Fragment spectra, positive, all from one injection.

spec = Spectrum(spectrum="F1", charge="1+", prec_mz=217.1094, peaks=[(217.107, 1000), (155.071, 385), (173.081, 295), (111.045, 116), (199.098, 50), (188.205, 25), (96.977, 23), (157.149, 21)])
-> Fragments with one fitting formula: 111.045 C6H7O2+. Formula: undetermined. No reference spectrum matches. RT 1.1 min.

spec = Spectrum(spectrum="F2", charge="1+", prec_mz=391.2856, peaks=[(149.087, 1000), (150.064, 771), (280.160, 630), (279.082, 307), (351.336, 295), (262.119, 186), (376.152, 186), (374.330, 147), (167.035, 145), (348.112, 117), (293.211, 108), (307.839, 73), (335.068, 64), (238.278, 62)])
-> Tentative composition C24H39O4+. This scan alone may not settle the call. Much of the strong signal is not assigned to this ion. RT 1.1 min.

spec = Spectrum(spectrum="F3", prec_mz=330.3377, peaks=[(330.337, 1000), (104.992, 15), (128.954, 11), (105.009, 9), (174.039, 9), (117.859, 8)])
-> Tentative composition C20H44NO2+. RT 1.3 min.

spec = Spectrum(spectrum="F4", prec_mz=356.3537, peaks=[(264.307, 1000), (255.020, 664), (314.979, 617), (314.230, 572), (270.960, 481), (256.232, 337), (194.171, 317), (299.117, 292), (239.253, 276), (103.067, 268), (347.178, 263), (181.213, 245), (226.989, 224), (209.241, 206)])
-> Tentative composition C22H46NO2+. This scan alone may not settle the call. Much of the strong signal is not assigned to this ion. RT 1.6 min.

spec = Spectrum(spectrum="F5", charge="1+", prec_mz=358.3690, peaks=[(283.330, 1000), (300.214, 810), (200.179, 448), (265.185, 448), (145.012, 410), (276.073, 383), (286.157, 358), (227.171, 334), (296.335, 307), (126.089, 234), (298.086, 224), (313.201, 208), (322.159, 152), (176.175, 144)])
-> Tentative composition C22H48NO2+. Much of the strong signal is not assigned to this ion. RT 1.5 min.

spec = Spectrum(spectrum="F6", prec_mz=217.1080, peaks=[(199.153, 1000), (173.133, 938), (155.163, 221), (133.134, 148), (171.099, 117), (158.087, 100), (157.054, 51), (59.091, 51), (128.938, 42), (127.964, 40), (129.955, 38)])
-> Formula: undetermined. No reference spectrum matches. RT 1.3 min.

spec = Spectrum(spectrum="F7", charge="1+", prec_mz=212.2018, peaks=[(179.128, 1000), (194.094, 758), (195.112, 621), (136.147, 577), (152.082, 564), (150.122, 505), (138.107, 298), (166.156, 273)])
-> Tentative composition C13H26NO+. This scan alone may not settle the call. Much of the strong signal is not assigned to this ion. RT 1.2 min.

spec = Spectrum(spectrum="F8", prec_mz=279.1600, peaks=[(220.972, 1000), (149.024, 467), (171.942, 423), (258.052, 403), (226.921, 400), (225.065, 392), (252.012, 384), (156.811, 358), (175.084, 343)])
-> Tentative composition C16H23O4+. RT 1.2 min.

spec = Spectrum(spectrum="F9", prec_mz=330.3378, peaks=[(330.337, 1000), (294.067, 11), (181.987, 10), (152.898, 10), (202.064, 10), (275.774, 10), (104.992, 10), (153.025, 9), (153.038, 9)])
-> Tentative composition C20H44NO2+. RT 1.7 min.

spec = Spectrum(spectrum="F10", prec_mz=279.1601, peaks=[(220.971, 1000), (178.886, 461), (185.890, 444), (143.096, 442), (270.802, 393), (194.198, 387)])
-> Tentative composition C16H23O4+. This scan alone may not settle the call. RT 1.1 min.

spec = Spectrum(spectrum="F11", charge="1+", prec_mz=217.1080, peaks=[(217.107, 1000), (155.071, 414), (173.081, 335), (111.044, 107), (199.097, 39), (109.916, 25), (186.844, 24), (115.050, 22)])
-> Candidate ion formulas, none certain: C10H17O5+ (score 0.87, explains 79%). The first would be C10H16O5 as [M+H]+. Under C10H17O5+: fragments: 199.097 C10H15O4+, 173.081 C8H13O4+, 155.071 C8H11O3+, 111.044 C6H7O2+. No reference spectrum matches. RT 1.5 min.

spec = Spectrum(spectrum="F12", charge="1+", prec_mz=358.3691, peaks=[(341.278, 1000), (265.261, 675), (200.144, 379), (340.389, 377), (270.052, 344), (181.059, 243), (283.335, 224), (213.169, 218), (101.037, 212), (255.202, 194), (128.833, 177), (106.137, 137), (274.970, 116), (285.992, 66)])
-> Tentative composition C22H48NO2+. Much of the strong signal is not assigned to this ion. RT 1.7 min.

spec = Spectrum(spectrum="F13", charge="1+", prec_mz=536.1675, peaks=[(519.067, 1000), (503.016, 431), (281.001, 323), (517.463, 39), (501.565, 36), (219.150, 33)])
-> Likely siloxane background ion. This scan alone may not settle the call. RT 1.2 min.

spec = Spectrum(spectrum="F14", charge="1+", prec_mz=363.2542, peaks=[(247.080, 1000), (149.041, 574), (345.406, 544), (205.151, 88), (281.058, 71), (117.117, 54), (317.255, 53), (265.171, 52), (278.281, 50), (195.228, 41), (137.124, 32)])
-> Tentative composition C22H35O4+. This scan alone may not settle the call. Much of the strong signal is not assigned to this ion. RT 1.6 min.

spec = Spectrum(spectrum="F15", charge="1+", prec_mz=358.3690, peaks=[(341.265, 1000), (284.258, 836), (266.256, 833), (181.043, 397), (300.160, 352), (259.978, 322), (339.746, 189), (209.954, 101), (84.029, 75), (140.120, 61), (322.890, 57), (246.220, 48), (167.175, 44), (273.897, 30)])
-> Tentative composition C22H48NO2+. Much of the strong signal is not assigned to this ion. RT 1.1 min.

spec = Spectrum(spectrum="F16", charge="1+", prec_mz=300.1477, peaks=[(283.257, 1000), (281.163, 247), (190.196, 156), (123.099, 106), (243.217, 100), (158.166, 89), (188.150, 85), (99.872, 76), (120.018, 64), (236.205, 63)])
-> Tentative composition C14H23ClN3O2+. Much of the strong signal is not assigned to this ion. RT 1.1 min.

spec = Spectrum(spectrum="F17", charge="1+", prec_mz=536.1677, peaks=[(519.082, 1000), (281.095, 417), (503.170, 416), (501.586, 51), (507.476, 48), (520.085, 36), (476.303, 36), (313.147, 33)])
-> Likely siloxane background ion. This scan alone may not settle the call. RT 1.8 min.

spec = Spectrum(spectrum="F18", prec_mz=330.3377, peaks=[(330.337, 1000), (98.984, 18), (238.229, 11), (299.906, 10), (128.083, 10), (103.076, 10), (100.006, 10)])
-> Tentative composition C20H44NO2+. This scan alone may not settle the call. RT 1.5 min.

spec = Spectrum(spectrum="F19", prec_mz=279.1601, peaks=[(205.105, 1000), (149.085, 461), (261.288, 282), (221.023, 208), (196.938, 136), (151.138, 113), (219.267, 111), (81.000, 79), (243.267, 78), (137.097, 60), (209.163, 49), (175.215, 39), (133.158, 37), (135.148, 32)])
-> Tentative composition C16H23O4+. This scan alone may not settle the call. Much of the strong signal is not assigned to this ion. RT 1.1 min.

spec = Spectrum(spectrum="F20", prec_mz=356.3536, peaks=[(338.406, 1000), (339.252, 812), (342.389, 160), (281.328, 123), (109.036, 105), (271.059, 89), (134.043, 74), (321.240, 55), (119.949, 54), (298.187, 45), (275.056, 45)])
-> Tentative composition C22H46NO2+. Much of the strong signal is not assigned to this ion. RT 1.3 min.

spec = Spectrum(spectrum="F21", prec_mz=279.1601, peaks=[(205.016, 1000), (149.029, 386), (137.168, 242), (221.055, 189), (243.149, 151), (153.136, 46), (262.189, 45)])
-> Tentative composition C16H23O4+. This scan alone may not settle the call. Much of the strong signal is not assigned to this ion. RT 1.7 min.

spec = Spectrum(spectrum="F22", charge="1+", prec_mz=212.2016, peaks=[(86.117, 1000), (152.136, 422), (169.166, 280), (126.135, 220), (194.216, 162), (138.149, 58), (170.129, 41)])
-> Tentative composition C13H26NO+. Much of the strong signal is not assigned to this ion. RT 1.5 min.

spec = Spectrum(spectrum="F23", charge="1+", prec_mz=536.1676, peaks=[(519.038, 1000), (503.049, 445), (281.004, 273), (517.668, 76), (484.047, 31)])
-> Likely siloxane background ion. This scan alone may not settle the call. RT 1.0 min.

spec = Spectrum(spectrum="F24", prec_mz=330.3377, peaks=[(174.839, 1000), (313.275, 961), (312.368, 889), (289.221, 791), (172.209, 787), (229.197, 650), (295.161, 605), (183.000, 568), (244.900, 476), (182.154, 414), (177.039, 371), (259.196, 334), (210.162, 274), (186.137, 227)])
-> Tentative composition C20H44NO2+. Much of the strong signal is not assigned to this ion. RT 1.5 min.

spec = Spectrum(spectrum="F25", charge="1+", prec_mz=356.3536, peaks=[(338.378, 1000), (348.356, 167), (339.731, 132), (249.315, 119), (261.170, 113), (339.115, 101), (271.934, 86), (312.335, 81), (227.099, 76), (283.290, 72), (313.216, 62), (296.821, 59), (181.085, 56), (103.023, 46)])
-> Tentative composition C22H46NO2+. Much of the strong signal is not assigned to this ion. RT 1.5 min.

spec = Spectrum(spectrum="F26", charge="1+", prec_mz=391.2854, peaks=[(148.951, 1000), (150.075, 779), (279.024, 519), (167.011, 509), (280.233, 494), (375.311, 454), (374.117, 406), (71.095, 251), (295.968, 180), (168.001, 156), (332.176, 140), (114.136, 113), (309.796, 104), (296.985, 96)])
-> Tentative composition C24H39O4+. This scan alone may not settle the call. Much of the strong signal is not assigned to this ion. RT 1.2 min.

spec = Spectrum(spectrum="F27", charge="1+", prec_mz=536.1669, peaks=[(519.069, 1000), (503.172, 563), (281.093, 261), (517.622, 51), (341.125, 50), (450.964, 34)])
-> Likely siloxane background ion. This scan alone may not settle the call. RT 1.6 min.

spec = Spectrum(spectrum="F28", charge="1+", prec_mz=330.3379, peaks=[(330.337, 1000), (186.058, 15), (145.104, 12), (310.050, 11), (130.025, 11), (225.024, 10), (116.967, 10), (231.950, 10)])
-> Tentative composition C20H44NO2+. RT 1.0 min.

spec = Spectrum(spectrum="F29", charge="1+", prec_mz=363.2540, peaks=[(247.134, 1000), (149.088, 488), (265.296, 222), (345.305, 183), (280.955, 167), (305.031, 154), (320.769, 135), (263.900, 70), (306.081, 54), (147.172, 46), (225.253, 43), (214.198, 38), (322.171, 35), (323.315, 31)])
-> Ion formula C22H35O4+; adduct and structure open. Much of the strong signal is not assigned to this ion. RT 1.4 min.

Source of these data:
Organism or sample type: Homo sapiens
MS platform: LTQ Orbitrap Velos
Study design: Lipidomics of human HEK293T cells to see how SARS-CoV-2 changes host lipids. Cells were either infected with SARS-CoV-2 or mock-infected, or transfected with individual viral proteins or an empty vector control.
Time: 48 h
Strain: HEK293T
Treatment: GFP plasmid
Material: cells
Study: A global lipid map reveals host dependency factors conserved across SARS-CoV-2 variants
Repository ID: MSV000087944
